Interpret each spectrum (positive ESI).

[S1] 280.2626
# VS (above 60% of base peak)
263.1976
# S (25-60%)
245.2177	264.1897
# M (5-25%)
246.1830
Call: Tentative composition C18H34NO+. Some main peaks are unassigned, so the spectrum may be mixed. It comes off at 499 s.

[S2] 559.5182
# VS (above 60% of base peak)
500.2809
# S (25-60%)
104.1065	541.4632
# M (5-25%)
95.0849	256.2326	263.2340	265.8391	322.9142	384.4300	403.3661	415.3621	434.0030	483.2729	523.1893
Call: Tentative composition C36H67N2O2+. This scan alone may not settle the call. It comes off at 499 s.

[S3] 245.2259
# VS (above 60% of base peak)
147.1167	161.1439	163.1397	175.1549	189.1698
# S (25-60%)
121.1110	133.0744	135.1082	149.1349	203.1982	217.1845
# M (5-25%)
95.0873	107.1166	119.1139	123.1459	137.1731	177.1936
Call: Tentative composition C18H29+. May be an in-source fragment. Some main peaks are unassigned, so the spectrum may be mixed. It comes off at 499 s.

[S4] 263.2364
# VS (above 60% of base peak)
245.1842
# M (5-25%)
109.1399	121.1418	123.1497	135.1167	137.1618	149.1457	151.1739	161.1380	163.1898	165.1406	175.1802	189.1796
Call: Composition C18H31O+; not identified further. This scan alone may not settle the call. Some main peaks are unassigned, so the spectrum may be mixed. It comes off at 506 s.

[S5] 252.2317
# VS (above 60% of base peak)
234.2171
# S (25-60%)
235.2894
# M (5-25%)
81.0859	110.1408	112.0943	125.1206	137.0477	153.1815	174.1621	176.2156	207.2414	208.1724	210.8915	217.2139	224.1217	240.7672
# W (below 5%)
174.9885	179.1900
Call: Tentative composition C16H30NO+. This scan alone may not settle the call. It comes off at 508 s.

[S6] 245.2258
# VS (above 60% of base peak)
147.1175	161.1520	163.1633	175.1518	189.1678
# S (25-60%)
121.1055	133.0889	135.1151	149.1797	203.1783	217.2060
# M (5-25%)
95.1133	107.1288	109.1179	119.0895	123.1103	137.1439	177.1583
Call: Tentative composition C18H29+. Some main peaks are unassigned, so the spectrum may be mixed. It comes off at 509 s.

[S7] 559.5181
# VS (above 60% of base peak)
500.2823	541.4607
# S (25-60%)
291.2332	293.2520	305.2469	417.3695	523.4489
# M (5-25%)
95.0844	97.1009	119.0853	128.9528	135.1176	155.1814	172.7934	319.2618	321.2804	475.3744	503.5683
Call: Tentative composition C36H67N2O2+. This scan alone may not settle the call. It comes off at 509 s.

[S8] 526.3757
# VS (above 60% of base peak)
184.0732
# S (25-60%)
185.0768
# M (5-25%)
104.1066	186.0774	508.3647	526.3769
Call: Composition C26H55NO7P+; not identified further. Class: Glycerophospholipids. What was isolated is the M+2 isotope of that ion. Estimated probability 0.94. It comes off at 523 s.

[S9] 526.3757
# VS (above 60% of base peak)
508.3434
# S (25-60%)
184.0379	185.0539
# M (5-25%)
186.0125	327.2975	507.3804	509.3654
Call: Tentative composition C26H55NO7P+. What was isolated is the M+2 isotope of that ion. It comes off at 524 s.

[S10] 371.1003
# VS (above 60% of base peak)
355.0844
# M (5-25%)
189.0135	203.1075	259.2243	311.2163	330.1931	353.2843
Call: Reads as siloxane background ion. This scan alone may not settle the call. Estimated probability 0.93. It comes off at 525 s.

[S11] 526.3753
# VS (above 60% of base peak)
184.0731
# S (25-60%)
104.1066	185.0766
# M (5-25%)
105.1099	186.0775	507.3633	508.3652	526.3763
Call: Composition C26H55NO7P+; not identified further. Class: Glycerophospholipids. What was isolated is the M+2 isotope of that ion. Estimated probability 0.91. It comes off at 537 s.

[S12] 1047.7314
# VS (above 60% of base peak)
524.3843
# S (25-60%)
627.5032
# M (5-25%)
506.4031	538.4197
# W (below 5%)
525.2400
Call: Composition C52H109N2O14P2+; not identified further. This scan alone may not settle the call. Some main peaks are unassigned, so the spectrum may be mixed. It comes off at 539 s.

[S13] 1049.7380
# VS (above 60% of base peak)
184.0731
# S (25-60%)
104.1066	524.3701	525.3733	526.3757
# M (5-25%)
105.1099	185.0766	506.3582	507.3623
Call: Tentative composition C52H109N2O14P2+. What was isolated is the M+2 isotope of that ion. Estimated probability 0.67. It comes off at 544 s.

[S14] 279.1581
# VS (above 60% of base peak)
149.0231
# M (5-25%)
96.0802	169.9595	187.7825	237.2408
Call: C16H23O4+; most likely C16H22O4 as [M+H]+. No structure assigned. Class: Benzene and substituted derivatives. Estimated probability 0.77. It comes off at 546 s.
Annotated peaks: m/z 149.0231 C8H5O3+
Chance of each structure for C16H22O4 [M+H]+: Diisobutyl phthalate, CC(C)COC(=O)c1ccccc1C(=O)OCC(C)C (27%); Octyl hydrogen phthalate, CCCCCCCCOC(=O)c1ccccc1C(=O)O (7%); Dibutyl phthalate, CCCCOC(=O)c1ccccc1C(=O)OCCCC (6%); MEHP, CCCCC(CC)COC(=O)c1ccccc1C(=O)O (5%); 2-Methyl butyl propyl phthalate, CCCOC(=O)c1ccccc1C(=O)OCC(C)CC (3%); other (52%)

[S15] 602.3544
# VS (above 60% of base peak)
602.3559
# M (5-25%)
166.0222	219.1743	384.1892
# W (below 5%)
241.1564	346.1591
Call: Likely Cn1c(=O)n(Cc2cc(C(C)(C)C)c(O)c(C(C)(C)C)c2)c(=O)n(Cc2cc(C(C)(C)C)c(O)c(C(C)(C)C)c2)c1=O (C34H49N3O5, [M+Na]+). Class: Benzene and substituted derivatives. Estimated probability 0.77. It comes off at 550 s.
Annotated peaks: m/z 602.3559 C34H49N3NaO5+ precursor; m/z 384.1892 C19H27N3NaO4+; m/z 241.1564 C15H22NaO+; m/z 219.1743 C15H23O+; m/z 166.0222 C4H5N3NaO3+
Chance of each structure for C34H49N3O5 [M+Na]+: Cn1c(=O)n(Cc2cc(C(C)(C)C)c(O)c(C(C)(C)C)c2)c(=O)n(Cc2cc(C(C)(C)C)c(O)c(C(C)(C)C)c2)c1=O (77%); other (23%)

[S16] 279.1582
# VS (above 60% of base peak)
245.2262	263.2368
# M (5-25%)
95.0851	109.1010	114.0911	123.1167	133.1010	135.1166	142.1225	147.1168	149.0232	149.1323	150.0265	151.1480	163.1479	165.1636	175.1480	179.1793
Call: C16H23O4+; most likely C16H22O4 as [M+H]+. No structure assigned. Some main peaks are unassigned, so the spectrum may be mixed. It comes off at 555 s.

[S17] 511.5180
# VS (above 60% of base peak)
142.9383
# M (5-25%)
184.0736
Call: Tentative composition C32H67N2O2+. This scan alone may not settle the call. Some main peaks are unassigned, so the spectrum may be mixed. It comes off at 556 s.

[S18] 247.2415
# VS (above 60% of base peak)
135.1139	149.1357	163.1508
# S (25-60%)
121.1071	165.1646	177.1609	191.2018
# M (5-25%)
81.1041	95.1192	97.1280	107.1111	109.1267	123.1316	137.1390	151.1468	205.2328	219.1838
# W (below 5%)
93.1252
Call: Tentative composition C18H31+. May be an in-source fragment. Some main peaks are unassigned, so the spectrum may be mixed. It comes off at 563 s.

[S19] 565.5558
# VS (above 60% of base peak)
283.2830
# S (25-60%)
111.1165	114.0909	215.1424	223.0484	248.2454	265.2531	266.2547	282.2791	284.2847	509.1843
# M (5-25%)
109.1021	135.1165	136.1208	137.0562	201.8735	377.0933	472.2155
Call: Tentative composition C36H71N2O2+. What was isolated is the M+2 isotope of that ion. It comes off at 563 s.

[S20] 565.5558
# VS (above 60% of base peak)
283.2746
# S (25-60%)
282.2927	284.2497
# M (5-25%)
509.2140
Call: Tentative composition C36H71N2O2+. What was isolated is the M+2 isotope of that ion. Estimated probability 0.53. It comes off at 564 s.

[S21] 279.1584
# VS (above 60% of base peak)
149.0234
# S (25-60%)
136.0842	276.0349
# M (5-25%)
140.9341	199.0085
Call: C16H23O4+; most likely C16H22O4 as [M+H]+. No structure assigned. Class: Benzene and substituted derivatives. Estimated probability 0.77. It comes off at 571 s.
Annotated peaks: m/z 149.0234 C8H5O3+
Chance of each structure for C16H22O4 [M+H]+: Dibutyl phthalate, CCCCOC(=O)c1ccccc1C(=O)OCCCC (27%); Octyl hydrogen phthalate, CCCCCCCCOC(=O)c1ccccc1C(=O)O (4%); Diisobutyl phthalate, CC(C)COC(=O)c1ccccc1C(=O)OCC(C)C (4%); other (65%)

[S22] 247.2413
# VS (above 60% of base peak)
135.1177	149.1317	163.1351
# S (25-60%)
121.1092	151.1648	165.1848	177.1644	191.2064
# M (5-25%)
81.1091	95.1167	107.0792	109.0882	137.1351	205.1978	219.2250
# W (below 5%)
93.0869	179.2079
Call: Tentative composition C18H31+. May be an in-source fragment. Some main peaks are unassigned, so the spectrum may be mixed. It comes off at 573 s.

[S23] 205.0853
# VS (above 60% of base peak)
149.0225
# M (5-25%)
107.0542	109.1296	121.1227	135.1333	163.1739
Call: Composition C12H13O3+; not identified further. Estimated probability 0.96. It comes off at 575 s.
Annotated peaks: m/z 149.0225 C8H5O3+ (C4H8 lost)
Chance of each structure for C12H14O4 [M+H-H2O]+: Diethyl phthalate, CCOC(=O)c1ccccc1C(=O)OCC (30%); Monobutyl phthalate, CCCCOC(=O)c1ccccc1C(=O)O (5%); other (65%)

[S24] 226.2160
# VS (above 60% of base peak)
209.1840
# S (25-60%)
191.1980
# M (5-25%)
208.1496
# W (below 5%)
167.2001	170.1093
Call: Composition C14H28NO+; not identified further. This scan alone may not settle the call. Some main peaks are unassigned, so the spectrum may be mixed. It comes off at 577 s.

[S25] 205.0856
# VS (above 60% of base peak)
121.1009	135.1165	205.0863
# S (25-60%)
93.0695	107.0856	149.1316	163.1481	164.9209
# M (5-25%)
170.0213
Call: Tentative composition C12H13O3+. This scan alone may not settle the call. It comes off at 583 s.

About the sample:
Organism or sample type: Homo sapiens
Study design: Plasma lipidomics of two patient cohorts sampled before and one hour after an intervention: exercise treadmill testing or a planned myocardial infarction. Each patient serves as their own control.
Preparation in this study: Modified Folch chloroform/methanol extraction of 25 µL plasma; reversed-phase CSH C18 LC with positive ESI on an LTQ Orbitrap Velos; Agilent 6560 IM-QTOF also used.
Material: plasma
Extract: modified Folch chloroform/methanol
Method: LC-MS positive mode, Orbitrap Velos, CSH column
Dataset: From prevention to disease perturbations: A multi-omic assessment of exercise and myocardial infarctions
